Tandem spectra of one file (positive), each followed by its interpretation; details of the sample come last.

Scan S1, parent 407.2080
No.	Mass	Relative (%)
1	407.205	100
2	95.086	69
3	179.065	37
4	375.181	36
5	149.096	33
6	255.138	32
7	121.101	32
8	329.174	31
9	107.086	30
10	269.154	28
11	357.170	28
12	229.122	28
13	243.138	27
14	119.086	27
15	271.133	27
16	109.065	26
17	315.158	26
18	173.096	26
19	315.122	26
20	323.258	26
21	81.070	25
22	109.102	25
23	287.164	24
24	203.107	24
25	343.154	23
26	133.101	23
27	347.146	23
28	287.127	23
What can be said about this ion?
C22H31O7+; most likely C22H30O7 as [M+H]+. No structure assigned. RT 549 s.
Peak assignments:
- 81.070 C6H9+
- 95.086 C7H11+
- 107.086 C8H11+
- 109.065 C7H9O+
- 109.102 C8H13+
- 119.086 C9H11+
- 121.101 C9H13+
- 133.101 C10H13+
- 149.096 C10H13O+
- 173.096 C12H13O+
- 203.107 C13H15O2+
- 229.122 C15H17O2+
- 243.138 C16H19O2+
- 255.138 C17H19O2+
- 269.154 C18H21O2+
- 271.133 C17H19O3+
- 287.127 C17H19O4+
- 287.164 C18H23O3+
- 315.158 C19H23O4+ (loss of C3H8O3)
- 329.174 C20H25O4+ (loss of C2H6O3)
- 343.154 C20H23O5+ (loss of C2H8O2)
- 357.170 C21H25O5+ (loss of CH6O2)
- 375.181 C21H27O6+ (loss of CH4O)
- 407.205 precursor

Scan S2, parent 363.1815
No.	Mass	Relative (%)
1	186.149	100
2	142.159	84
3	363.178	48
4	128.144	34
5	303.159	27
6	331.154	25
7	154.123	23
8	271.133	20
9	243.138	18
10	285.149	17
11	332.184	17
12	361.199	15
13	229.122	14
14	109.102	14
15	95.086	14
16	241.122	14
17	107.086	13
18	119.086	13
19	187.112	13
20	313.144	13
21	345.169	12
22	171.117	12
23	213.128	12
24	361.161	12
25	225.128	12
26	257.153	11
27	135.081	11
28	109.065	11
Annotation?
C20H27O6+; most likely C20H26O6 as [M+H]+. No structure assigned. RT 550 s.
Ranked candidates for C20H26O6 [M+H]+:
- Scabrolide C, C=C(C)C1CC(=O)CC2OC(C)(CC2=O)CC2C=C(C(=O)O2)C(OC)C1: 0.13
- not listed: 0.87
Peak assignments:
- 95.086 C7H11+
- 107.086 C8H11+
- 109.065 C7H9O+
- 109.102 C8H13+
- 119.086 C9H11+
- 135.081 C9H11O+
- 171.117 C13H15+
- 187.112 C13H15O+
- 213.128 C15H17O+
- 225.128 C16H17O+
- 229.122 C15H17O2+
- 241.122 C16H17O2+
- 243.138 C16H19O2+
- 257.153 C17H21O2+
- 271.133 C17H19O3+ (loss of C3H8O3)
- 285.149 C18H21O3+ (loss of C2H6O3)
- 303.159 C18H23O4+ (loss of C2H4O2)
- 313.144 C19H21O4+ (loss of CH6O2)
- 331.154 C19H23O5+ (loss of CH4O)
- 345.169 C20H25O5+ (loss of H2O)
- 363.178 precursor

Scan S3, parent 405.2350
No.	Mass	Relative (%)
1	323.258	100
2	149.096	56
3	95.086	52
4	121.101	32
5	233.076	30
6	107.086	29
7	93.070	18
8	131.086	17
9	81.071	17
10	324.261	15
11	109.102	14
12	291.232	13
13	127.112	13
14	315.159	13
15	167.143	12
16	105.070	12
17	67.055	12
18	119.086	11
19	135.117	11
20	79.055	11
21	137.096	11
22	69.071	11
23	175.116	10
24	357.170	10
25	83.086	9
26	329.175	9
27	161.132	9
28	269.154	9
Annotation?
Low-mass fragments fit 161.132 C12H17+, 135.117 C10H15+, 131.086 C10H11+, 121.101 C9H13+, 119.086 C9H11+, 109.102 C8H13+, 107.086 C8H11+, 105.070 C8H9+, 95.086 C7H11+, 93.070 C7H9+, 83.086 C6H11+, 81.071 C6H9+, 79.055 C6H7+, 69.071 C5H9+, 67.055 C5H7+. Formula: undetermined. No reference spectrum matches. RT 553 s.

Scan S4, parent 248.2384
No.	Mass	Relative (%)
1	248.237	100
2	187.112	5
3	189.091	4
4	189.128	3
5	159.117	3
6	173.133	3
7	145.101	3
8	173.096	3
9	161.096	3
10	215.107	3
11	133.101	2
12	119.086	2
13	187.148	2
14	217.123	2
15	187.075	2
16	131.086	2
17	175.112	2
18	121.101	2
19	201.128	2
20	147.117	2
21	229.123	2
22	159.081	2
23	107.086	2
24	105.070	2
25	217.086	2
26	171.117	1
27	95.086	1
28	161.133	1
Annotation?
Low-mass fragments fit 161.133 C12H17+, 147.117 C11H15+, 133.101 C10H13+, 121.101 C9H13+, 119.086 C9H11+, 107.086 C8H11+, 105.070 C8H9+, 95.086 C7H11+. Formula: undetermined. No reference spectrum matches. RT 554 s.

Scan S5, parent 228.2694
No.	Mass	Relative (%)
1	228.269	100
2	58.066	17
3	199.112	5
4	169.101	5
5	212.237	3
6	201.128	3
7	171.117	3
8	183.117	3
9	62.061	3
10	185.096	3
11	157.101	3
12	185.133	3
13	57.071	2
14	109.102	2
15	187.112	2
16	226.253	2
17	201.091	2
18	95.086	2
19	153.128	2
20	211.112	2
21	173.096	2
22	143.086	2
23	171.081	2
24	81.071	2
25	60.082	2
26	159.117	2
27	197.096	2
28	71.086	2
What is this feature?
The ion is C15H34N+. RT 557 s.

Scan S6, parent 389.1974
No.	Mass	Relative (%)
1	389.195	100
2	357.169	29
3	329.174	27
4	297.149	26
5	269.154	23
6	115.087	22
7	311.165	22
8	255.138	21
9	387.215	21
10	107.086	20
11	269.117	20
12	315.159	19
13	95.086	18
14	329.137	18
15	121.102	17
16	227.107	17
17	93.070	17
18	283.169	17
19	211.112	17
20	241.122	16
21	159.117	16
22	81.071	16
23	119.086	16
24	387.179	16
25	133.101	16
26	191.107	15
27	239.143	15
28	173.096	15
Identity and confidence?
Ion formula probably C22H29O6+. RT 560 s.
Peak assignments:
- 81.071 C6H9+
- 93.070 C7H9+
- 95.086 C7H11+
- 107.086 C8H11+
- 119.086 C9H11+
- 121.102 C9H13+
- 133.101 C10H13+
- 159.117 C12H15+
- 173.096 C12H13O+
- 191.107 C12H15O2+
- 211.112 C15H15O+
- 227.107 C15H15O2+
- 239.143 C17H19O+
- 241.122 C16H17O2+
- 255.138 C17H19O2+
- 269.117 C17H17O3+
- 269.154 C18H21O2+
- 283.169 C19H23O2+
- 297.149 C19H21O3+ (loss of C3H8O3)
- 311.165 C20H23O3+ (loss of C2H6O3)
- 315.159 C19H23O4+ (loss of C3H6O2)
- 329.137 C19H21O5+ (loss of C3H8O)
- 329.174 C20H25O4+ (loss of C2H4O2)
- 357.169 C21H25O5+ (loss of CH4O)
- 389.195 precursor

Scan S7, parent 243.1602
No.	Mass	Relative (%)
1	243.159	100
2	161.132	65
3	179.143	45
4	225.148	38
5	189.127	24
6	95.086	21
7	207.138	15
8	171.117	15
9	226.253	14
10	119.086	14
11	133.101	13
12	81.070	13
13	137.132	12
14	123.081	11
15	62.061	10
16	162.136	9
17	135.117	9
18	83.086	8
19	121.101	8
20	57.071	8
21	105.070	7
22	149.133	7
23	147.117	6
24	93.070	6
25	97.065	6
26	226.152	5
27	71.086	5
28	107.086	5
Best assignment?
C13H23O4+; most likely C13H22O4 as [M+H]+. No structure assigned. Class: Fatty Acyls. RT 560 s.
Peak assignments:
- 57.071 C4H9+
- 71.086 C5H11+
- 81.070 C6H9+
- 83.086 C6H11+
- 93.070 C7H9+
- 95.086 C7H11+
- 97.065 C6H9O+
- 105.070 C8H9+
- 107.086 C8H11+
- 119.086 C9H11+
- 121.101 C9H13+
- 123.081 C8H11O+
- 133.101 C10H13+
- 135.117 C10H15+
- 137.132 C10H17+
- 147.117 C11H15+ (loss of C2H8O4)
- 149.133 C11H17+ (loss of C2H6O4)
- 161.132 C12H17+ (loss of CH6O4)
- 171.117 C13H15+ (loss of H8O4)
- 179.143 C12H19O+ (loss of CH2O2 + H2O)
- 189.127 C13H17O+ (loss of 3 H2O)
- 207.138 C13H19O2+ (loss of 2 H2O)
- 225.148 C13H21O3+ (loss of H2O)
- 243.159 precursor

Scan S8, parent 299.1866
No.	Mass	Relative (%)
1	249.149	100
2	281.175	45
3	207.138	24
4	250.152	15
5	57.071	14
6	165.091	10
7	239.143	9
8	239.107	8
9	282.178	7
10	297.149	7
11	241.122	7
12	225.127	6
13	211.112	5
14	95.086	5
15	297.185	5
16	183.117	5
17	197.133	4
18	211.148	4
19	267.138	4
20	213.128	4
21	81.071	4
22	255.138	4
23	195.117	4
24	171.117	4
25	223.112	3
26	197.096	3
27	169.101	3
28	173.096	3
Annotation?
C16H27O5+; most likely C16H26O5 as [M+H]+. No structure assigned. RT 562 s.
Peak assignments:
- 57.071 C4H9+
- 95.086 C7H11+
- 165.091 C10H13O2+
- 183.117 C14H15+
- 197.133 C15H17+
- 207.138 C13H19O2+ (loss of C3H8O3)
- 211.112 C15H15O+ (loss of CH12O4)
- 249.149 C15H21O3+ (loss of CH6O2)
- 281.175 C16H25O4+ (loss of H2O)

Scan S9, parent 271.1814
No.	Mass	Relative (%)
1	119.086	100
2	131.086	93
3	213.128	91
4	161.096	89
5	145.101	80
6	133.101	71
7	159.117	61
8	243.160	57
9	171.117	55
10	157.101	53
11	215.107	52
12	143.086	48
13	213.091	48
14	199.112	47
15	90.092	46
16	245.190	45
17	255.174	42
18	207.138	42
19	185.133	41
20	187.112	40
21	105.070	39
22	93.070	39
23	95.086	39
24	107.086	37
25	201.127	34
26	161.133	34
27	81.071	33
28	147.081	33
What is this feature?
Low-mass fragments fit 171.117 C13H15+, 161.133 C12H17+, 159.117 C12H15+, 157.101 C12H13+, 145.101 C11H13+, 143.086 C11H11+, 133.101 C10H13+, 131.086 C10H11+, 119.086 C9H11+, 107.086 C8H11+, 105.070 C8H9+, 95.086 C7H11+, 93.070 C7H9+, 90.092 C4H12NO+, 81.071 C6H9+. Formula candidates: C17H23N2O+ 0.43. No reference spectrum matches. RT 565 s.

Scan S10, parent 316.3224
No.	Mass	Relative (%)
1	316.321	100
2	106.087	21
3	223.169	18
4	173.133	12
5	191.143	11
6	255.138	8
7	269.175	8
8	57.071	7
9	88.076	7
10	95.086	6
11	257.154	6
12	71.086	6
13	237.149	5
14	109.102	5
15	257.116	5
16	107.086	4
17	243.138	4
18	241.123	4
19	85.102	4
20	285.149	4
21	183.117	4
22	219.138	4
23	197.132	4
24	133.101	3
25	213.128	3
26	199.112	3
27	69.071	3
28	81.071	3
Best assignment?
Ion formula probably C19H42NO2+. This scan alone may not settle the call. RT 570 s.

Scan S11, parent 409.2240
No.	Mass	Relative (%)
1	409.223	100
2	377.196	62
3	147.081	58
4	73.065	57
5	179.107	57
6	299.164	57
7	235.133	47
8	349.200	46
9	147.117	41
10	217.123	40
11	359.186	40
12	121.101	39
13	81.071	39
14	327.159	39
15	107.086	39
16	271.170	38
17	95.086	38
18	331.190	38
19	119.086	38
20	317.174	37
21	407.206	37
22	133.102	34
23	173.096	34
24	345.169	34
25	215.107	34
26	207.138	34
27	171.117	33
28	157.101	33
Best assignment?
C22H33O7+; most likely C22H32O7 as [M+H]+. No structure assigned. RT 570 s.
Peak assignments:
- 73.065 C4H9O+
- 81.071 C6H9+
- 95.086 C7H11+
- 107.086 C8H11+
- 119.086 C9H11+
- 121.101 C9H13+
- 133.102 C10H13+
- 147.081 C10H11O+
- 147.117 C11H15+
- 157.101 C12H13+
- 171.117 C13H15+
- 173.096 C12H13O+
- 179.107 C11H15O2+
- 207.138 C13H19O2+
- 215.107 C14H15O2+
- 217.123 C14H17O2+
- 235.133 C14H19O3+
- 271.170 C18H23O2+
- 299.164 C19H23O3+
- 317.174 C19H25O4+ (loss of C3H8O3)
- 327.159 C20H23O4+ (loss of C2H10O3)
- 331.190 C20H27O4+ (loss of C2H6O3)
- 345.169 C20H25O5+ (loss of C2H8O2)
- 349.200 C20H29O5+ (loss of C2H4O2)
- 359.186 C21H27O5+ (loss of CH6O2)
- 377.196 C21H29O6+ (loss of CH4O)
- 409.223 precursor

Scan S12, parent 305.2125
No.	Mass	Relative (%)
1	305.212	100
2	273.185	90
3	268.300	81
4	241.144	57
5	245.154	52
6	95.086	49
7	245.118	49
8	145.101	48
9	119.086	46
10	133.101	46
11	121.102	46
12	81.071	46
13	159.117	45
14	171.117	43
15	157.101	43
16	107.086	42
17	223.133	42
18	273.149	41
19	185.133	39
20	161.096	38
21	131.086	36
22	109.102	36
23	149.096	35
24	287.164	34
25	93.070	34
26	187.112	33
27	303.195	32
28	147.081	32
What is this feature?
C19H29O3+; most likely C19H28O3 as [M+H]+. No structure assigned. RT 571 s.
Peak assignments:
- 81.071 C6H9+
- 93.070 C7H9+
- 95.086 C7H11+
- 107.086 C8H11+
- 109.102 C8H13+
- 119.086 C9H11+
- 121.102 C9H13+
- 131.086 C10H11+
- 133.101 C10H13+
- 145.101 C11H13+
- 147.081 C10H11O+
- 149.096 C10H13O+
- 157.101 C12H13+
- 159.117 C12H15+
- 161.096 C11H13O+
- 171.117 C13H15+
- 185.133 C14H17+
- 187.112 C13H15O+
- 223.133 C13H19O3+ (loss of C6H10)
- 245.154 C16H21O2+ (loss of C3H8O)
- 273.185 C18H25O2+ (loss of CH4O)
- 305.212 precursor

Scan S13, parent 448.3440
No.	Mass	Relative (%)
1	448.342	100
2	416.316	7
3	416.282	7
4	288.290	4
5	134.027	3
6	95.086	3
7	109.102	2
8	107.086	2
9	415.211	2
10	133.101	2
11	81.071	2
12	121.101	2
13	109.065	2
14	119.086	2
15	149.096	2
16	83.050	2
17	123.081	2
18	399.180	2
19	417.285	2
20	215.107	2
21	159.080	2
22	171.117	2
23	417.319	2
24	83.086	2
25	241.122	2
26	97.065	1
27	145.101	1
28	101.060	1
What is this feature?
Ion formula probably C27H46NO4+. RT 572 s.
Peak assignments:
- 81.071 C6H9+
- 83.050 C5H7O+
- 83.086 C6H11+
- 95.086 C7H11+
- 97.065 C6H9O+
- 101.060 C5H9O2+
- 107.086 C8H11+
- 109.065 C7H9O+
- 109.102 C8H13+
- 119.086 C9H11+
- 121.101 C9H13+
- 123.081 C8H11O+
- 133.101 C10H13+
- 145.101 C11H13+
- 149.096 C10H13O+
- 159.080 C11H11O+
- 171.117 C13H15+
- 215.107 C14H15O2+
- 241.122 C16H17O2+
- 288.290 C17H38NO2+
- 416.316 C26H42NO3+ (loss of CH4O)
- 448.342 precursor

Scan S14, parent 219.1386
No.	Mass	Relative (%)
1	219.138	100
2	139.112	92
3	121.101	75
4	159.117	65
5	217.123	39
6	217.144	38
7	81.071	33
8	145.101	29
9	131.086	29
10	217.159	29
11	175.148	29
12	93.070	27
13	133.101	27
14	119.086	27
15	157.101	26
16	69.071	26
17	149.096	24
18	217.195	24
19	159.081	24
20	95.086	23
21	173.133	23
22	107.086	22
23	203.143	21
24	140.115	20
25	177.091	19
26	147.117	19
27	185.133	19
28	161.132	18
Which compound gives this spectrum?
The ion is C14H19O2+. This scan alone may not settle the call. RT 575 s.
Peak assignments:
- 69.071 C5H9+
- 81.071 C6H9+
- 93.070 C7H9+
- 95.086 C7H11+
- 107.086 C8H11+
- 119.086 C9H11+
- 121.101 C9H13+ (loss of C5H6O2)
- 131.086 C10H11+ (loss of C4H8O2)
- 133.101 C10H13+ (loss of C4H6O2)
- 139.112 C9H15O+ (loss of C5H4O)
- 145.101 C11H13+ (loss of C3H6O2)
- 147.117 C11H15+ (loss of C3H4O2)
- 149.096 C10H13O+ (loss of C4H6O)
- 157.101 C12H13+ (loss of C2H6O2)
- 159.081 C11H11O+ (loss of C3H8O)
- 159.117 C12H15+ (loss of C2H4O2)
- 161.132 C12H17+ (loss of C2H2O2)
- 173.133 C13H17+ (loss of CH2O2)
- 175.148 C13H19+ (loss of CO2)
- 177.091 C11H13O2+ (loss of C3H6)
- 219.138 precursor

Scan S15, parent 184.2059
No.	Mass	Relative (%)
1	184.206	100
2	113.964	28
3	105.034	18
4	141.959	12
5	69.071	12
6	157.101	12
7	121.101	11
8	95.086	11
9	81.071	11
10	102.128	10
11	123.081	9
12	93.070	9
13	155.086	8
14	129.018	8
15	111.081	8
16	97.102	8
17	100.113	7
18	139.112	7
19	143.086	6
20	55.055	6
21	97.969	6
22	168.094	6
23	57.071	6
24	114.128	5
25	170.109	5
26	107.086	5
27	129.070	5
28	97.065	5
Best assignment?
Ion formula probably C12H26N+. This spectrum alone may not be enough to confirm it. RT 576 s.

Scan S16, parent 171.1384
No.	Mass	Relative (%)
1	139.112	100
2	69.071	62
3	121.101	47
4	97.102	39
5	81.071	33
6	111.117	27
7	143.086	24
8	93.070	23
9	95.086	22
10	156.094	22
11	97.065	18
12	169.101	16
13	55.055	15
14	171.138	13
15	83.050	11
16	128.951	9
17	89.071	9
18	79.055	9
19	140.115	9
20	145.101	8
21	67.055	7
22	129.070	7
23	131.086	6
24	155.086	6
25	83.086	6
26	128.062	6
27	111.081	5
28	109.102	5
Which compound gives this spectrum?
A weak lead: FA 9:1 methyl ester, C10H18O2, [M+H]+. RT 577 s.
Peak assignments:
- 55.055 C4H7+
- 67.055 C5H7+
- 69.071 C5H9+
- 79.055 C6H7+ (loss of C4H12O2)
- 81.071 C6H9+ (loss of C4H10O2)
- 83.050 C5H7O+ (loss of C5H12O)
- 83.086 C6H11+ (loss of C4H8O2)
- 93.070 C7H9+ (loss of C3H10O2)
- 95.086 C7H11+ (loss of C3H8O2)
- 97.065 C6H9O+ (loss of C4H10O)
- 97.102 C7H13+ (loss of C3H6O2)
- 109.102 C8H13+ (loss of C2H6O2)
- 111.081 C7H11O+ (loss of C3H8O)
- 111.117 C8H15+ (loss of C2H4O2)
- 121.101 C9H13+ (loss of CH6O2)
- 139.112 C9H15O+ (loss of CH4O)
- 171.138 precursor

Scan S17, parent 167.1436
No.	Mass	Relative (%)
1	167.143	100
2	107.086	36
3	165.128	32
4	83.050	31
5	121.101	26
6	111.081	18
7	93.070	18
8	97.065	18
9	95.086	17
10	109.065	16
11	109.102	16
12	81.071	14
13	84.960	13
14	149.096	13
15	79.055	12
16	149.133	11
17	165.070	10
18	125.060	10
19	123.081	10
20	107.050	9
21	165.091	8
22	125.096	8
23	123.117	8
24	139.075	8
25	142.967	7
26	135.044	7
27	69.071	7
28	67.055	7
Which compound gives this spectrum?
C11H19O+; most likely C11H18O as [M+H]+. No structure assigned. RT 579 s.
Ranked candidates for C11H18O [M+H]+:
- 2,4-Undecadienal, CCCCCCC=CC=CC=O: 0.25
- undec-4-en-1-yn-3-ol, C#CC(O)C=CCCCCCC: 0.11
- not listed: 0.64
Peak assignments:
- 67.055 C5H7+
- 69.071 C5H9+ (loss of C6H10O)
- 79.055 C6H7+ (loss of C5H12O)
- 81.071 C6H9+ (loss of C5H10O)
- 83.050 C5H7O+ (loss of C6H12)
- 93.070 C7H9+ (loss of C4H10O)
- 95.086 C7H11+ (loss of C4H8O)
- 97.065 C6H9O+ (loss of C5H10)
- 107.086 C8H11+ (loss of C3H8O)
- 109.065 C7H9O+ (loss of C4H10)
- 109.102 C8H13+ (loss of C3H6O)
- 111.081 C7H11O+ (loss of C4H8)
- 121.101 C9H13+ (loss of C2H6O)
- 123.081 C8H11O+ (loss of C3H8)
- 123.117 C9H15+ (loss of C2H4O)
- 125.096 C8H13O+ (loss of C3H6)
- 149.133 C11H17+ (loss of H2O)
- 167.143 precursor

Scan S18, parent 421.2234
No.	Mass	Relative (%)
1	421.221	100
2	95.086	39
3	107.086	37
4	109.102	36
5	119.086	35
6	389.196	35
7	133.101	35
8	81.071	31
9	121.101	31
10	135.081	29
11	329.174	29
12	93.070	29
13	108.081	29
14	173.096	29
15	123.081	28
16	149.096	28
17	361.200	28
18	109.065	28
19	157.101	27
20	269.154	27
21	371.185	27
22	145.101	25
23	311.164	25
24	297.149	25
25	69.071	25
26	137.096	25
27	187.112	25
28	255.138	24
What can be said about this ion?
Ion formula probably C23H33O7+. RT 580 s.
Peak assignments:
- 69.071 C5H9+
- 81.071 C6H9+
- 93.070 C7H9+
- 95.086 C7H11+
- 107.086 C8H11+
- 109.065 C7H9O+
- 109.102 C8H13+
- 119.086 C9H11+
- 121.101 C9H13+
- 123.081 C8H11O+
- 133.101 C10H13+
- 135.081 C9H11O+
- 137.096 C9H13O+
- 145.101 C11H13+
- 149.096 C10H13O+
- 157.101 C12H13+
- 173.096 C12H13O+
- 187.112 C13H15O+
- 255.138 C17H19O2+
- 269.154 C18H21O2+
- 311.164 C20H23O3+
- 329.174 C20H25O4+ (loss of C3H8O3)
- 361.200 C21H29O5+ (loss of C2H4O2)
- 371.185 C22H27O5+ (loss of CH6O2)
- 389.196 C22H29O6+ (loss of CH4O)
- 421.221 precursor

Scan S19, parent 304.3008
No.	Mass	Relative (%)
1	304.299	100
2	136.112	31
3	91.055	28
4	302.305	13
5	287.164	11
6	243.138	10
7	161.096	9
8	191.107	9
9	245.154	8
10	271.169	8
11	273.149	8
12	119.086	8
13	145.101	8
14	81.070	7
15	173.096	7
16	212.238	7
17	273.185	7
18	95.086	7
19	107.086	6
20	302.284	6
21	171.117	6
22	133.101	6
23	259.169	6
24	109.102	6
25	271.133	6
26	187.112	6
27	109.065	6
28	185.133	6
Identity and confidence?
The ion is C21H38N+. RT 584 s.

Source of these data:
Listed for the study as a whole: Synechococcus, environmental samples
Mass spectrometer: Q Exactive HF-X
Preparation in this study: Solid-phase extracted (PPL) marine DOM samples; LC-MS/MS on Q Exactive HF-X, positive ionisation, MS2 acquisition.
Method: positive mode, MS2, Q Exactive HF-X
Data set: DOM Interlab-LCMS 2021 - lab 18
Tags: DOM, Interlab LCMS
MassIVE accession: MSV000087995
